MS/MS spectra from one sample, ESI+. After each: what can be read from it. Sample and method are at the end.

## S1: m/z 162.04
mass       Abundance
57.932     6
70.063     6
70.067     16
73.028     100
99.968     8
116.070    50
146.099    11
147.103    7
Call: No confident match or formula. tR 1027 s.

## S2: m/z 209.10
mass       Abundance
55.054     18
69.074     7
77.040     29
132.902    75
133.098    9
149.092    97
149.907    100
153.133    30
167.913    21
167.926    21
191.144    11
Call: Reads as inorganic or metal-containing ion. A better scan would help confirm this. Confidence 0.78. tR 1024 s.

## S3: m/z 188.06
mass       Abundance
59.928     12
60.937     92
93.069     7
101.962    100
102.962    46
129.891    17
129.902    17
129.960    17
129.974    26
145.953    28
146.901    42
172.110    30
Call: Reads as inorganic or metal-containing ion. Confidence 0.80. tR 1024 s.

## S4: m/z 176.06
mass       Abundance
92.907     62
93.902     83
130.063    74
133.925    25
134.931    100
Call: Reads as inorganic or metal-containing ion. A better scan would help confirm this. Confidence 0.78. tR 1027 s.

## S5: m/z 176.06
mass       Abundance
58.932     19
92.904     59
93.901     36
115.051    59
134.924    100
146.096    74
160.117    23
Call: Reads as inorganic or metal-containing ion. A better scan would help confirm this. Confidence 0.78. tR 1024 s.

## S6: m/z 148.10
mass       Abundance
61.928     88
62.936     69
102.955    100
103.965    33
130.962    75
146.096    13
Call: Reads as inorganic or metal-containing ion. Confidence 0.80. tR 1025 s.

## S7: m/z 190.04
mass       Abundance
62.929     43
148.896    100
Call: Reads as inorganic or metal-containing ion. A better scan would help confirm this. Confidence 0.78. tR 1024 s.

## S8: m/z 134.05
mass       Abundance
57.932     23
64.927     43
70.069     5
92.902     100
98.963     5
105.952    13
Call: Reads as inorganic or metal-containing ion. Confidence 0.80. tR 1025 s.

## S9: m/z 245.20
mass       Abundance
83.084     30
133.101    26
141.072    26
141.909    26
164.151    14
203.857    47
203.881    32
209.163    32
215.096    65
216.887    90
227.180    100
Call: Reads as inorganic or metal-containing ion. A better scan would help confirm this. Confidence 0.78. tR 1026 s.

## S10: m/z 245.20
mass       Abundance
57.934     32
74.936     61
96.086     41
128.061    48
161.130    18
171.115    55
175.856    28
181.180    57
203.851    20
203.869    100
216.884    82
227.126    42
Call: Reads as inorganic or metal-containing ion. A better scan would help confirm this. Confidence 0.78. The spectrum may be mixed. tR 1024 s.

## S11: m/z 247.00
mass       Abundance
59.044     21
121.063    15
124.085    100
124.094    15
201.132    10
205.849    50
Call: Reads as inorganic or metal-containing ion. A better scan would help confirm this. Confidence 0.78. tR 1026 s.

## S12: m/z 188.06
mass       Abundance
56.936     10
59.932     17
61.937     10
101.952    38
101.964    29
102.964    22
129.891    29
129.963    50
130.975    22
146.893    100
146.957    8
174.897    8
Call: Reads as inorganic or metal-containing ion. Confidence 0.80. tR 1027 s.

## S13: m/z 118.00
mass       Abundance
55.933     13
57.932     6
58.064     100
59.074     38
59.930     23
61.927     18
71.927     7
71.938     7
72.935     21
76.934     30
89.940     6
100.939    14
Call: Reads as inorganic or metal-containing ion. A better scan would help confirm this. Confidence 0.78. tR 1026 s.

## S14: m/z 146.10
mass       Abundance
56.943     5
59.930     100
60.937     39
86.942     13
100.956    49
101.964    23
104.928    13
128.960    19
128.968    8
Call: Reads as inorganic or metal-containing ion. Confidence 0.80. tR 1025 s.

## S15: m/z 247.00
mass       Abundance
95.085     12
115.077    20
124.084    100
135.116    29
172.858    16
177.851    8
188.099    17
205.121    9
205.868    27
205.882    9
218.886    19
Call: Reads as inorganic or metal-containing ion. A better scan would help confirm this. Confidence 0.78. tR 1024 s.

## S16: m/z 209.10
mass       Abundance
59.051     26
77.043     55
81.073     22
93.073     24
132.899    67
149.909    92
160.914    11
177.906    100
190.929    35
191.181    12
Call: Reads as inorganic or metal-containing ion. A better scan would help confirm this. Confidence 0.78. tR 1026 s.

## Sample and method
Sample origin: Mus musculus
Mass spectrometer: ABI Sciex 5600 TripleTOF
This injection: treatment: untreated control; material: serum; genotype: wild type; chromatography: Reversed phase; ACQUITY UPLC BEH C18 (100 x 2.1mm,1.7um)
Dataset: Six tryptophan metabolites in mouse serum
